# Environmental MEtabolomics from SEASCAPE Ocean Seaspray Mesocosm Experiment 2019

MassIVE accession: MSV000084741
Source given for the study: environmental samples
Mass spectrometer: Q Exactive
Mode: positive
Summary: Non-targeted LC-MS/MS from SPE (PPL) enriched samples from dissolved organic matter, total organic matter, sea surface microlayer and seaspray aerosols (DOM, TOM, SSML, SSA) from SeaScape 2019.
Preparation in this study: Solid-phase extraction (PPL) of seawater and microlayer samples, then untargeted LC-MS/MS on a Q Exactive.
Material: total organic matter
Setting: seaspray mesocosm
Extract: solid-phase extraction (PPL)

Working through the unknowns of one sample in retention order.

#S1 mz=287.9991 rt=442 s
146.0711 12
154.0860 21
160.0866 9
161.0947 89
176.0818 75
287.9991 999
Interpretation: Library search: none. No formula scored well.

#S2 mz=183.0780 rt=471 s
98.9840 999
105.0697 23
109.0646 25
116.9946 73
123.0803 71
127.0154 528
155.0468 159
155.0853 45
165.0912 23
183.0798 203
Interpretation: Ion formula probably C11H12NaO+. Another ion of the same compound would help confirm this. Confidence 0.89.
Peak assignments: 123.0803 = C8H11O+ loss of C3HNa; 127.0154 = C7H4NaO+ loss of C4H8; 155.0468 = C9H8NaO+ loss of C2H4; 183.0798 = C11H12NaO+ (precursor)

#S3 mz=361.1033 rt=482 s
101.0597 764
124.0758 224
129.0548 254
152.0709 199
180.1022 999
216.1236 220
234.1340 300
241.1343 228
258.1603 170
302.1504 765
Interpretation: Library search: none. No formula scored well. Low-mass fragments fit 152.0709 C8H10NO2+, 129.0548 C6H9O3+, 124.0758 C7H10NO+, 101.0597 C5H9O2+.

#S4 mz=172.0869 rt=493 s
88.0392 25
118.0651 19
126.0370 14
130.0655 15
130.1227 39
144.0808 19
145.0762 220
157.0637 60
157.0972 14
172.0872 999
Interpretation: Likely formula C10H9N3 ([M+H]+, ion C10H10N3+). Confidence 0.71.
Peak assignments: 118.0651 = C8H8N+ loss of C2H2N2; 130.0655 = C9H8N+ loss of CH2N2; 145.0762 = C9H9N2+ loss of HCN; 157.0637 = C9H7N3+•; 172.0872 = C10H10N3+ (precursor)

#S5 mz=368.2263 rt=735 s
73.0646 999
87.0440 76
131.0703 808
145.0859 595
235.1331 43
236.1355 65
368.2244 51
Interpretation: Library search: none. Tentative formulas, best first: C16H34NO8+ (92% of fragment height); C20H34NO3S+ (92% of fragment height). Low-mass fragments fit 145.0859 C7H13O3+, 131.0703 C6H11O3+, 87.0440 C4H7O2+, 73.0646 C4H9O+.

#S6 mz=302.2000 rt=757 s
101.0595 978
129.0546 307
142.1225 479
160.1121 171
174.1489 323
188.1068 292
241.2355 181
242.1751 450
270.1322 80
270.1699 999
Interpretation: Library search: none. No formula scored well. Low-mass fragments fit 142.1225 C8H16NO+, 101.0595 C5H9O2+.

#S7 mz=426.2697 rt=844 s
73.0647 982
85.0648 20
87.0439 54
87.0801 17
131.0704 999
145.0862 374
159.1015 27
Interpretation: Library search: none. Tentative formulas, best first: C19H40NO9+ (100% of fragment height). Top candidate: [M+NH4]+ of C19H36O9. Assuming C19H40NO9+: main product ions: 145.0862 C7H13O3+, 131.0704 C6H11O3+, 87.0439 C4H7O2+, 73.0647 C4H9O+.

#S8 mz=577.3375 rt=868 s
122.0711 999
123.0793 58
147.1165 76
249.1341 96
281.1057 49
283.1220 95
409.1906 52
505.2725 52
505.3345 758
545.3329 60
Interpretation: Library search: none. No formula scored well. Low-mass fragments fit 147.1165 C11H15+, 122.0711 C6H8N3+.

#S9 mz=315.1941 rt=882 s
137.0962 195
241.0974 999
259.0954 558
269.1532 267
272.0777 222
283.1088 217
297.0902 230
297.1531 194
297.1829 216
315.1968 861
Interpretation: Composition C20H27O3+; not identified further. A better scan would help confirm this.

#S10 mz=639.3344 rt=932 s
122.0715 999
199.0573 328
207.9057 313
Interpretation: Likely formula C31H52O12 ([M+Na]+, ion C31H52NaO12+). Another ion of the same compound would help confirm this. Confidence 0.87.
Peak assignments: 122.0715 = C8H10O+•; 199.0573 = C7H12NaO5+

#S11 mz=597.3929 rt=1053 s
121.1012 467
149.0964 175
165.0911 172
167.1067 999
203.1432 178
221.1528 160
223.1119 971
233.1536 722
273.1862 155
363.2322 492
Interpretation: Ion formula probably C40H53O4+. Confidence 0.77.
Peak assignments: 121.1012 = C9H13+; 149.0964 = C10H13O+; 165.0911 = C10H13O2+; 167.1067 = C10H15O2+; 203.1432 = C14H19O+; 221.1528 = C14H21O2+; 223.1119 = C16H15O+; 233.1536 = C15H21O2+; 363.2322 = C25H31O2+

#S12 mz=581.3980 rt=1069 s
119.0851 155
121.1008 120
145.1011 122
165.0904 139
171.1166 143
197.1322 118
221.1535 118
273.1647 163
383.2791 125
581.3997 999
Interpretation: Ion formula probably C40H53O3+. Class: Prenol lipids. Confidence 0.61.
Peak assignments: 119.0851 = C9H11+; 121.1008 = C9H13+; 145.1011 = C11H13+; 165.0904 = C10H13O2+; 171.1166 = C13H15+; 197.1322 = C15H17+; 221.1535 = C14H21O2+; 581.3997 = C40H53O3+ (precursor)

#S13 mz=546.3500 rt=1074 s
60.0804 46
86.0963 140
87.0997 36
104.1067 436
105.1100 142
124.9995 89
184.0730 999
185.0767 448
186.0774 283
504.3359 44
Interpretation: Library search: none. No formula scored well. Low-mass fragments fit 104.1067 C5H14NO+, 86.0963 C5H12N+.

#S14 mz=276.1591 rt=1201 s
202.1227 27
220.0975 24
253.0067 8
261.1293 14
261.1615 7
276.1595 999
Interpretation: Likely formula C16H21NO3 ([M+H]+, ion C16H22NO3+). Confidence 0.90.
Peak assignments: 202.1227 = C13H16NO+ loss of C3H6O2; 220.0975 = C12H14NO3+ loss of C4H8; 276.1595 = C16H22NO3+ (precursor)

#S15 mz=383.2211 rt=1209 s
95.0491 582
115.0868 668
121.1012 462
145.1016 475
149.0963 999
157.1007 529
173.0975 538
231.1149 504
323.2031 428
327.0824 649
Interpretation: Composition C24H31O4+; not identified further.

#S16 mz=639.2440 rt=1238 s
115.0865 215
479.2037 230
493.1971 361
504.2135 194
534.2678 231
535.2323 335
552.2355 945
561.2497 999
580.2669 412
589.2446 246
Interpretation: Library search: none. No formula scored well. Low-mass fragments fit 115.0865 C5H11N2O+.

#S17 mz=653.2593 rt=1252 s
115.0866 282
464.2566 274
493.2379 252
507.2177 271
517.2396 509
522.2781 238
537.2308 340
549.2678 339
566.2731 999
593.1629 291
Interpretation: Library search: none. No formula scored well. Low-mass fragments fit 115.0866 C5H11N2O+.

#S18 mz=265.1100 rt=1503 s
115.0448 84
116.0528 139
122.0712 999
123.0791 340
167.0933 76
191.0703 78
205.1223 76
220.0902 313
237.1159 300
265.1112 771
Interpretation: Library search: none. No formula scored well. Losses from the precursor: CO to 237.1159. Low-mass fragments fit 122.0712 C6H8N3+.
